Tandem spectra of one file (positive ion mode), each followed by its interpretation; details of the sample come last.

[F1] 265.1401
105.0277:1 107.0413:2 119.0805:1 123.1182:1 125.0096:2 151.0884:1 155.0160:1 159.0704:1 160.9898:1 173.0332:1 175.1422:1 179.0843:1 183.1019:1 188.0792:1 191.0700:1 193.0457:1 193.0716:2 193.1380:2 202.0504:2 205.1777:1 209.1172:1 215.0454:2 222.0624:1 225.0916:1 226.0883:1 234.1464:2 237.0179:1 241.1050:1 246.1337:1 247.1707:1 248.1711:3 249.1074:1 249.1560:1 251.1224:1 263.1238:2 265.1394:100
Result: Tentative composition C15H21O4+. This scan alone may not settle the call. Retention time: 2.8 min.

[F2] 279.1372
81.0627:1 189.0661:2 195.0768:1 199.0744:4[C13H11O2+ (loss of C6H8)] 200.0758:1 203.0826:1[C16H11+ (loss of C3H8O2)] 205.0599:2 209.0946:2[C15H13O+ (loss of C4H6O)] 211.0728:15[C14H11O2+ (loss of C5H8)] 212.0762:2 218.0716:1 219.0806:5[C16H11O+ (loss of C3H8O)] 220.0833:2 223.0728:10[C15H11O2+ (loss of C4H8)] 223.1082:4 224.0782:2 225.0870:5 226.0945:2 227.0811:2 231.0819:2 232.0880:1 233.0908:4 234.0936:2 235.1118:2[C17H15O+ (loss of C2H4O)] 236.0775:2 237.0899:31[C16H13O2+ (loss of C3H6)] 238.0926:6 243.1139:1[C19H15+ (loss of 2 H2O)] 250.0969:6 251.1034:6[C17H15O2+ (loss of C2H4)] 251.1396:3[C18H19O+ (loss of CO)] 261.1247:16[C19H17O+ (loss of H2O)] 262.1309:4 279.1370:100[C19H19O2+ precursor]
Result: Tentative composition C19H19O2+. Retention time: 2.8 min.

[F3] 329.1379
211.0735:100[C14H11O2+] 212.0769:15 225.0887:12[C15H13O2+] 251.1064:8[C17H15O2+ (loss of C2H6O3)] 253.0849:33[C16H13O3+ (loss of C3H8O2)] 254.0864:5 269.1154:10[C17H17O3+ (loss of C2H4O2)] 275.1058:6[C19H15O2+ (loss of 3 H2O)] 293.1174:8[C19H17O3+ (loss of 2 H2O)] 311.1277:32[C19H19O4+ (loss of H2O)] 312.1297:8
Result: [M+H]+ of C19H20O5; a weak lead is O=C1CCc2ccc(O)c(c2)-c2cc(ccc2O)CC(O)C(O)C1 or something close to it. Retention time: 2.8 min.
Ranked candidates for C19H20O5 [M+H]+: O=C1CCc2ccc(O)c(c2)-c2cc(ccc2O)CC(O)C(O)C1 0.34; Casuarinondiol, O=C1CCC(O)Cc2ccc(O)c(c2)-c2cc(ccc2O)CC1O 0.05; something else 0.61

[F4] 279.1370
145.0564:2 155.0853:1[C12H11+] 171.0772:2 181.0587:1 189.0678:3[C15H9+ (loss of C4H10O2)] 191.0853:2[C15H11+ (loss of C4H8O2)] 194.0661:2 195.0797:2[C14H11O+ (loss of C5H8O)] 197.0560:2 199.0709:4 202.0758:1 210.0647:2 211.0733:14[C14H11O2+ (loss of C5H8)] 213.0522:1 219.0796:4[C16H11O+ (loss of C3H8O)] 220.0876:2 223.0734:11[C15H11O2+ (loss of C4H8)] 223.1080:4 224.0740:2 225.0883:5[C15H13O2+ (loss of C4H6)] 233.0911:5 233.1252:2 235.1132:2[C17H15O+ (loss of C2H4O)] 237.0894:20[C16H13O2+ (loss of C3H6)] 238.0949:8 239.0990:2 246.0988:2 250.0984:2 251.1013:2 251.1424:3[C18H19O+ (loss of CO)] 261.1271:18[C19H17O+ (loss of H2O)] 262.1274:6 263.1059:2[C18H15O2+ (loss of CH4)] 267.0888:2 269.1299:1 279.1366:100[C19H19O2+ precursor]
Result: Tentative composition C19H19O2+. Retention time: 2.9 min.

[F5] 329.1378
211.0725:100[C14H11O2+] 212.0772:12 225.0878:14[C15H13O2+] 251.1055:11[C17H15O2+ (loss of C2H6O3)] 253.0842:24[C16H13O3+ (loss of C3H8O2)] 254.0871:5 269.1161:8[C17H17O3+ (loss of C2H4O2)] 275.1051:4[C19H15O2+ (loss of 3 H2O)] 293.1161:9[C19H17O3+ (loss of 2 H2O)] 311.1254:31[C19H19O4+ (loss of H2O)] 312.1291:8
Result: [M+H]+ of C19H20O5; a weak lead is O=C1CCc2ccc(O)c(c2)-c2cc(ccc2O)CC(O)C(O)C1 or something close to it. Retention time: 2.9 min.
Ranked candidates for C19H20O5 [M+H]+: O=C1CCc2ccc(O)c(c2)-c2cc(ccc2O)CC(O)C(O)C1 0.34; Casuarinondiol, O=C1CCC(O)Cc2ccc(O)c(c2)-c2cc(ccc2O)CC1O 0.05; something else 0.61

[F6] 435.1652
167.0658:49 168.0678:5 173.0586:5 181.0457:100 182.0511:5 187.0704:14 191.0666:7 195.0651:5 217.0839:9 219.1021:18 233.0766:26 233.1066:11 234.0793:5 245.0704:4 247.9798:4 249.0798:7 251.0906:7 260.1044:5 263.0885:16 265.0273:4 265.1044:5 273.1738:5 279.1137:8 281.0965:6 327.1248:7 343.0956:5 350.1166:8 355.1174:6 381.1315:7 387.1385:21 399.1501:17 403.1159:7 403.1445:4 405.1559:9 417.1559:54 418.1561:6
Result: Ion formula C22H27O9+; adduct and structure open. This scan alone may not settle the call. Much of the strong signal is not assigned to this ion. Retention time: 2.9 min.

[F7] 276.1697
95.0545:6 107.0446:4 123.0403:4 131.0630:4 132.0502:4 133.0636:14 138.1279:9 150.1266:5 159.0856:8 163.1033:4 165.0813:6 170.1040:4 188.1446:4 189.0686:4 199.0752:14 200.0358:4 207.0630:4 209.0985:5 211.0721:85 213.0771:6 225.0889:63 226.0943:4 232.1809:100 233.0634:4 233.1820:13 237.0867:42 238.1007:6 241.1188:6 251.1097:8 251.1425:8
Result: Ion formula C15H22N3O2+; adduct and structure open. This scan alone may not settle the call. Much of the strong signal is not assigned to this ion. Retention time: 2.9 min.

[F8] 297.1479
107.0436:17 131.0449:19 132.0524:13 133.0607:63 134.0631:7 149.0558:8 159.0759:5 177.0883:19 191.1044:5[C12H15O2+] 199.0731:20[C13H11O2+ (loss of C6H10O)] 211.0731:23[C14H11O2+ (loss of C5H10O)] 212.0769:4 225.0884:10[C15H13O2+ (loss of C4H8O)] 237.0893:21[C16H13O2+ (loss of C3H8O)] 253.1205:6[C17H17O2+ (loss of C2H4O)] 279.1369:100[C19H19O2+ (loss of H2O)] 280.1397:24 297.1475:34[C19H21O3+ precursor]
Result: Tentative composition C19H21O3+. This scan alone may not settle the call. Retention time: 2.9 min.

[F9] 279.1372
107.0448:5 129.0638:4 131.0448:16 132.0525:11 133.0584:5 199.0720:14 200.0817:3 211.0729:51[C14H11O2+ (loss of C5H8)] 212.0769:9 225.0889:73[C15H13O2+ (loss of C4H6)] 226.0929:11 237.0891:33[C16H13O2+ (loss of C3H6)] 238.0927:7 251.1071:3[C17H15O2+ (loss of C2H4)] 279.1373:100[C19H19O2+ precursor]
Result: C19H19O2+; most likely C19H18O2 as [M+H]+. No structure assigned. This scan alone may not settle the call. Retention time: 2.9 min.

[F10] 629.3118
133.0608:11 149.0571:6 177.0877:7 211.0729:9[C14H11O2+] 225.0890:6[C15H13O2+] 237.0888:5[C16H13O2+] 279.1371:70[C19H19O2+] 280.1405:16 297.1478:100[C19H21O3+] 298.1504:21 315.1578:7[C19H23O4+]
Result: Ion formula C38H45O8+; adduct and structure open. This scan alone may not settle the call. Retention time: 2.9 min.

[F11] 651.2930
334.1301:34 335.1200:7 337.1069:48[C20H17O5+] 337.1402:100 338.1412:17 340.1120:4 491.2133:12[C31H32NaO4+] 491.7023:10
Result: Tentative composition C38H44NaO8+. This scan alone may not settle the call. Retention time: 2.9 min.

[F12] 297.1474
107.0437:19 131.0453:25 132.0524:12 133.0604:70 134.0643:7 149.0563:7 157.0988:5[C12H13+] 159.0779:4 177.0880:14 191.1036:5 199.0736:32[C13H11O2+ (loss of C6H10O)] 211.0734:30[C14H11O2+ (loss of C5H10O)] 212.0762:6 225.0881:13[C15H13O2+ (loss of C4H8O)] 237.0907:25[C16H13O2+ (loss of C3H8O)] 238.0901:5 253.1187:7[C17H17O2+ (loss of C2H4O)] 255.0953:4 279.1359:100[C19H19O2+ (loss of H2O)] 280.1399:31 297.1479:36[C19H21O3+ precursor]
Result: Tentative composition C19H21O3+. This scan alone may not settle the call. Retention time: 2.9 min.

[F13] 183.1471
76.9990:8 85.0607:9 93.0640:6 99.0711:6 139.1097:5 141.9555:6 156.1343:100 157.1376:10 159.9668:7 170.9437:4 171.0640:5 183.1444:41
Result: Tentative composition C10H19N2O+. This scan alone may not settle the call. Much of the strong signal is not assigned to this ion. Retention time: 3.0 min.

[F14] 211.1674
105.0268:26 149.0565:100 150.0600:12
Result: Ion formula C13H23O2+; adduct and structure open. This scan alone may not settle the call. Much of the strong signal is not assigned to this ion. Retention time: 3.0 min.

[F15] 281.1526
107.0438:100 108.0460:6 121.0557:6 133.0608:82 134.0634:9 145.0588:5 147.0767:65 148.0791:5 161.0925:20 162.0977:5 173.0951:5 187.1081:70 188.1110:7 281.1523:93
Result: Tentative composition C19H21O2+. This scan alone may not settle the call. Much of the strong signal is not assigned to this ion. Retention time: 3.0 min.

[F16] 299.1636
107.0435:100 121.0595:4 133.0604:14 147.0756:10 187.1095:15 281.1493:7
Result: Ion formula C19H23O3+; adduct and structure open. This scan alone may not settle the call. Much of the strong signal is not assigned to this ion. Retention time: 3.0 min.

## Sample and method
Organism: Homo sapiens
Instrument: maXis
Sample: clinical group: healthy; material: skin
Study: DrugMetabolism
Accession: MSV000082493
